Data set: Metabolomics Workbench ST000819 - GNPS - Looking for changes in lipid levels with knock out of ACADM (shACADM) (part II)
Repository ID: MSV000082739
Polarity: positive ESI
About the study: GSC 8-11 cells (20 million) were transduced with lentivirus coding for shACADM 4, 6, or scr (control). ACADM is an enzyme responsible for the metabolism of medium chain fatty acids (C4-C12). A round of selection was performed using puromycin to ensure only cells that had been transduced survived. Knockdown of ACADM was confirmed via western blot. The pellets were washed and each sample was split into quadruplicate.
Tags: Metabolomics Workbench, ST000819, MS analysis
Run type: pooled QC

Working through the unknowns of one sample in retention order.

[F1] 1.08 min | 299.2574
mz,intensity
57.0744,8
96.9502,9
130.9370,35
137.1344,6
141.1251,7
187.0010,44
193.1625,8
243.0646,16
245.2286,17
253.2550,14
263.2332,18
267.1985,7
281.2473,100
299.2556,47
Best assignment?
The ion is C18H35O3+. This scan alone may not settle the call.

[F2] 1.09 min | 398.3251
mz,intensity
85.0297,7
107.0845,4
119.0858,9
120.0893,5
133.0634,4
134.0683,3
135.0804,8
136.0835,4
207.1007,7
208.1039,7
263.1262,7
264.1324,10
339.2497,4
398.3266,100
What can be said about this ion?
Best ion formula, uncertain: C23H44NO4+.

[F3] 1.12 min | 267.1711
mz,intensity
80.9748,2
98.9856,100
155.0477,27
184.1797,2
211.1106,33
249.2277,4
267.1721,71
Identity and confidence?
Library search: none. Formula candidates: C14H28KO2+ (score 0.31, explains 73%). Mass differences fit C4H8 to 211.1106.

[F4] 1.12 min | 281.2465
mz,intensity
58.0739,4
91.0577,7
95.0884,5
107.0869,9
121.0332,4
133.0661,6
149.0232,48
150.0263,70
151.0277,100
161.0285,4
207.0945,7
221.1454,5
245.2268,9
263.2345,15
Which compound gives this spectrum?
The ion is C18H33O2+. This scan alone may not settle the call. Much of the strong signal is not assigned to this ion.

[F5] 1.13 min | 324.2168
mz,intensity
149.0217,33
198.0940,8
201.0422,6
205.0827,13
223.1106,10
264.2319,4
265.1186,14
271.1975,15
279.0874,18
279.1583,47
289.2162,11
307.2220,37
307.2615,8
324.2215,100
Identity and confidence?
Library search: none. No confident formula.

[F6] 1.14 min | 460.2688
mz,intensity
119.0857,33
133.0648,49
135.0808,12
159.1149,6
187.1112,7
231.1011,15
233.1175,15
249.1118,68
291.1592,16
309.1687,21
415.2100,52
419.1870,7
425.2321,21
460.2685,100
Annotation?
Ion C26H38NO6+, likely [M+NH4]+ of C26H34O6; structure open.
Peaks:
460.2685: C26H38NO6+ (precursor)
425.2321: C26H33O5+ (loss of H2O + NH3)
415.2100: C24H31O6+ (loss of C2H7N)
309.1687: C17H25O5+ (loss of C9H13NO)
291.1592: C17H23O4+ (loss of C9H15NO2)
249.1118: C14H17O4+
233.1175: C14H17O3+
231.1011: C14H15O3+
187.1112: C13H15O+
135.0808: C9H11O+
133.0648: C9H9O+
119.0857: C9H11+

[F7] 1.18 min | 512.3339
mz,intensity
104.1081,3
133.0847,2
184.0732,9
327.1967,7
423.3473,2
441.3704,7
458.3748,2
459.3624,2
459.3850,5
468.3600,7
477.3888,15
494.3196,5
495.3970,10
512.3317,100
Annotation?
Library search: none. No confident formula. Low-mass fragments fit 104.1081 C5H14NO+. Commonly read as 104.1081 (choline), though other structures fit.

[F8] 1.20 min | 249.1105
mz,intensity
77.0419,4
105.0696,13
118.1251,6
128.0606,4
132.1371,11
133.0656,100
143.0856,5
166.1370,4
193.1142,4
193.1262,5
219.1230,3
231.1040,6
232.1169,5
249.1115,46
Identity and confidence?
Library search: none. No confident formula. Low-mass fragments fit 143.0856 C11H11+, 105.0696 C8H9+.

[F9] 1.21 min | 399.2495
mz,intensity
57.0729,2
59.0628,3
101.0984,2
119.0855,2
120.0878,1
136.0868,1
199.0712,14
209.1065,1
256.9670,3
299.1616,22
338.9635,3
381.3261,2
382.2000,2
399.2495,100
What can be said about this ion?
Tentatively Tri(butoxyethyl)phosphate, CCCCOCCOP(=O)(OCCOCCCC)OCCOCCCC (C18H39O7P, [M+H]+).

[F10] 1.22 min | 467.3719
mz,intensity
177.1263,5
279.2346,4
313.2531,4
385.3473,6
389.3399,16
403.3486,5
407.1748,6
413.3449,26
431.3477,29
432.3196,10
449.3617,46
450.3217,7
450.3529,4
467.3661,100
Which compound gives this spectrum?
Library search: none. No confident formula. Mass differences fit H2O to 449.3617, 3 H2O to 413.3449.

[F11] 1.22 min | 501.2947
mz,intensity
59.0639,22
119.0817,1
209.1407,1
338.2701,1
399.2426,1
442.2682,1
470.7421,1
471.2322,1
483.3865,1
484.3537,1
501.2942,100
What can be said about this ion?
Best ion formula, uncertain: C28H41N2O6+. Another ion of the same compound would help confirm this.

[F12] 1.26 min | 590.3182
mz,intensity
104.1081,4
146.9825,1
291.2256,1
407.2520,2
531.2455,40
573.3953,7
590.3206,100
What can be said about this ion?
Probably LPC 22:6, C30H50NO7P, as [M+Na]+.
Peaks:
590.3206: C30H50NNaO7P+ (precursor)
531.2455: C27H41NaO7P+ (loss of C3H9N)
104.1081: C5H14NO+

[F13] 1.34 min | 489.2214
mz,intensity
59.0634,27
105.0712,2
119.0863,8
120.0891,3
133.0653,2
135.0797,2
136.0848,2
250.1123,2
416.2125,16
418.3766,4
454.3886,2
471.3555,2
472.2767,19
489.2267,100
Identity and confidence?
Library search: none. No confident formula. Low-mass fragments fit 119.0863 C9H11+, 105.0712 C8H9+.

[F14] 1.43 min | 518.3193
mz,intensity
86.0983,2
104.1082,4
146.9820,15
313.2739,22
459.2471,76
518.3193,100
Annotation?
Tentatively the lipid LPC 16:0 (C24H50NO7P, [M+Na]+).
Peaks:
518.3193: C24H50NNaO7P+ (precursor)
459.2471: C21H41NaO7P+ (loss of C3H9N)
313.2739: C19H37O3+
146.9820: C2H5NaO4P+
104.1082: C5H14NO+

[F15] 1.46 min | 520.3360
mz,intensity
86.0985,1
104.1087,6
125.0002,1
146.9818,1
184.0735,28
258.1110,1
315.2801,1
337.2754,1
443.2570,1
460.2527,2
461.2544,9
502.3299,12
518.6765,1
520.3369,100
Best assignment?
Tentatively the lipid LPC 18:2 (C26H50NO7P, [M+H]+).
Peaks:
520.3369: C26H51NO7P+ (precursor)
502.3299: C26H49NO6P+ (loss of H2O)
184.0735: C5H15NO4P+
125.0002: C2H6O4P+

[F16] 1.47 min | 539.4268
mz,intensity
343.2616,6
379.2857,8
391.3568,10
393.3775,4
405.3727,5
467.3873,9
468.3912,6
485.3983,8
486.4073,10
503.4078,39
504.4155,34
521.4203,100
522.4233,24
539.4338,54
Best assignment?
Ion C32H59O6+, likely [M+H]+ of C32H58O6; structure open.
Peaks:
539.4338: C32H59O6+ (precursor)
521.4203: C32H57O5+ (loss of H2O)
504.4155: C32H56O4+•
503.4078: C32H55O4+ (loss of 2 H2O)
485.3983: C32H53O3+ (loss of 3 H2O)
467.3873: C32H51O2+ (loss of H8O4)
405.3727: C27H49O2+ (loss of C5H10O4)
391.3568: C26H47O2+ (loss of C6H12O4)
379.2857: C23H39O4+ (loss of C9H20O2)
Candidates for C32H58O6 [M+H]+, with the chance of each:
13,20-dioxodotriacontanedioic acid, O=C(O)CCCCCCCCCCCC(=O)CCCCCCC(=O)CCCCCCCCCCCC(=O)O: 0.11
something else: 0.89

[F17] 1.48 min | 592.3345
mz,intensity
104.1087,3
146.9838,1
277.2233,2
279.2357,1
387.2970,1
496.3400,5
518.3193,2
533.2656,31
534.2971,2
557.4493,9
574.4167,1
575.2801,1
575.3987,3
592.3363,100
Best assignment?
Ion C30H52NNaO7P+, likely [M+Na]+ of C30H52NO7P; structure open. Likely class: Glycerophospholipids.
Peaks:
592.3363: C30H52NNaO7P+ (precursor)
533.2656: C27H43NaO7P+ (loss of C3H9N)
146.9838: C4H4O4P+

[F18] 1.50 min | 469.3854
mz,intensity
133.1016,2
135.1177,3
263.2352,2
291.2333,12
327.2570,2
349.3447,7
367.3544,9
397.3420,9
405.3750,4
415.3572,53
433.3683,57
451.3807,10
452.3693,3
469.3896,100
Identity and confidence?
Ion C28H53O5+, likely [M+H]+ of C28H52O5; structure open.
Peaks:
469.3896: C28H53O5+ (precursor)
451.3807: C28H51O4+ (loss of H2O)
433.3683: C28H49O3+ (loss of 2 H2O)
415.3572: C28H47O2+ (loss of 3 H2O)
405.3750: C27H49O2+ (loss of CH2O2 + H2O)
349.3447: C24H45O+ (loss of C4H8O4)
135.1177: C10H15+

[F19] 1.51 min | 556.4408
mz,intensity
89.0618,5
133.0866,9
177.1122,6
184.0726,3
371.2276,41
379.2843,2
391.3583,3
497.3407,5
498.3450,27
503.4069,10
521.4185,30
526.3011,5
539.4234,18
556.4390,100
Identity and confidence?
Tentatively Octaethylene glycol monododecyl ether, CCCCCCCCCCCCOCCOCCOCCOCCOCCOCCOCCOCCO or a related isomer (C28H58O9, [M+NH4]+).

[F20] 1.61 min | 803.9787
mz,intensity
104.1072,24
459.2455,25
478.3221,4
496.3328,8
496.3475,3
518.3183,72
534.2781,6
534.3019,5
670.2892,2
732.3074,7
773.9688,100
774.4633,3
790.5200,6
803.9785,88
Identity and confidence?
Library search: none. No confident formula. Mass differences fit CH2O to 773.9688. Low-mass fragments fit 104.1072 C5H14NO+. Commonly read as 104.1072 (choline), though other structures fit.

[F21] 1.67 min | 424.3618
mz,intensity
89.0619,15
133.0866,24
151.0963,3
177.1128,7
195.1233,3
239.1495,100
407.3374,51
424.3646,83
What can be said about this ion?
[M+NH4]+ of C22H46O6; probably Laureth-5, CCCCCCCCCCCCOCCOCCOCCOCCOCCO or a near isomer. Likely class: Organooxygen compounds.
Peaks:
424.3646: C22H50NO6+ (precursor)
407.3374: C22H47O6+ (loss of NH3)
239.1495: C10H23O6+ (loss of C12H27N)
Candidates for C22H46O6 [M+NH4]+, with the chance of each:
Laureth-5, CCCCCCCCCCCCOCCOCCOCCOCCOCCO: 0.78
CCCCCCCCCCC(C)OCCOCCOCCOCCOCCO: 0.04
something else: 0.18

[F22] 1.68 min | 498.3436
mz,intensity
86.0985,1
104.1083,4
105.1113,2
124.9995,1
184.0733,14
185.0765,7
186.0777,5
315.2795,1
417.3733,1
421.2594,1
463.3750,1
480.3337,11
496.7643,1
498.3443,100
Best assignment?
The ion is C24H51NO7P+. The selected precursor is its M+2 isotope peak.

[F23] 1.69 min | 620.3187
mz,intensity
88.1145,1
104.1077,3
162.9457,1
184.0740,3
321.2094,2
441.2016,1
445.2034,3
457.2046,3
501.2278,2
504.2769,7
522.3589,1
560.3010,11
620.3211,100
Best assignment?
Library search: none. No confident formula. Mass differences fit C2H4O2 to 560.3010. Low-mass fragments fit 104.1077 C5H14NO+. Commonly read as 104.1077 (choline), though other structures fit.

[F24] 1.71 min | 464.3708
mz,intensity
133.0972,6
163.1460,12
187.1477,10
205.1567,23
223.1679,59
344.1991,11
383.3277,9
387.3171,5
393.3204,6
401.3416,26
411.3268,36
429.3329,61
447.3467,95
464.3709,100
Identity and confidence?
Ion C28H50NO4+, likely [M+NH4]+ of C28H46O4; structure open.
Peaks:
464.3709: C28H50NO4+ (precursor)
447.3467: C28H47O4+ (loss of NH3)
411.3268: C28H43O2+ (loss of 2 H2O + NH3)
401.3416: C27H45O2+ (loss of CH5NO2)
223.1679: C14H23O2+
187.1477: C14H19+

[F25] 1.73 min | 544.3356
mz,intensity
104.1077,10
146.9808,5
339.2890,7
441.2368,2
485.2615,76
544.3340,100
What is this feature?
Ion C26H52NNaO7P+, likely [M+Na]+ of C26H52NO7P; structure open. Likely class: Glycerophospholipids. This scan alone may not settle the call.
Peaks:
544.3340: C26H52NNaO7P+ (precursor)
485.2615: C23H43NaO7P+ (loss of C3H9N)
146.9808: C2H5NaO4P+
104.1077: C5H14NO+

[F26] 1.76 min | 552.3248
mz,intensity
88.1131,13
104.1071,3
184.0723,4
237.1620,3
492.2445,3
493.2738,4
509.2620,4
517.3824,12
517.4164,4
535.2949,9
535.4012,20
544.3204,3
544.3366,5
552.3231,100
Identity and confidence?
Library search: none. No confident formula. Low-mass fragments fit 104.1071 C5H14NO+, 88.1131 C5H14N+.

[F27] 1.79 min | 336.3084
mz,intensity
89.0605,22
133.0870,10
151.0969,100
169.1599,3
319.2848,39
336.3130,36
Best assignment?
[M+NH4]+ of C18H38O4; probably Triethylene Glycol Monododecyl Ether, CCCCCCCCCCCCOCCOCCOCCO or a near isomer. Likely class: Organooxygen compounds.
Peaks:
336.3130: C18H42NO4+ (precursor)
319.2848: C18H39O4+ (loss of NH3)
151.0969: C6H15O4+ (loss of C12H27N)
Candidates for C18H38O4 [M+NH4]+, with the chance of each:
Triethylene Glycol Monododecyl Ether, CCCCCCCCCCCCOCCOCCOCCO: 0.80
2-[2-[2-(10-methylundecoxy)ethoxy]ethoxy]ethanol, CC(C)CCCCCCCCCOCCOCCOCCO: 0.03
something else: 0.17

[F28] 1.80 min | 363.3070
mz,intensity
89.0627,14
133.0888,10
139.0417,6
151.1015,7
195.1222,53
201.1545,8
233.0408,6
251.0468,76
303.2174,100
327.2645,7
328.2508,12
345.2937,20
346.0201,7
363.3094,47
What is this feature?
Best ion formula, uncertain: C20H43O5+.

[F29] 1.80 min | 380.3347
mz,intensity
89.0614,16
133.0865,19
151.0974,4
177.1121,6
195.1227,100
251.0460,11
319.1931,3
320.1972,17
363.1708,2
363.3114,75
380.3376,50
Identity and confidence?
[M+NH4]+ of C20H42O5; probably 3,6,9,12-Tetraoxatetracosan-1-ol, CCCCCCCCCCCCOCCOCCOCCOCCO or a near isomer. Likely class: Organooxygen compounds.
Peaks:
380.3376: C20H46NO5+ (precursor)
363.3114: C20H43O5+ (loss of NH3)
195.1227: C8H19O5+ (loss of C12H27N)
Candidates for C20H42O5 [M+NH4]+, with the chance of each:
3,6,9,12-Tetraoxatetracosan-1-ol, CCCCCCCCCCCCOCCOCCOCCOCCO: 0.78
2-[2-[2-[2-(3-methylundecoxy)ethoxy]ethoxy]ethoxy]ethanol, CCCCCCCCC(C)CCOCCOCCOCCOCCO: 0.04
something else: 0.18
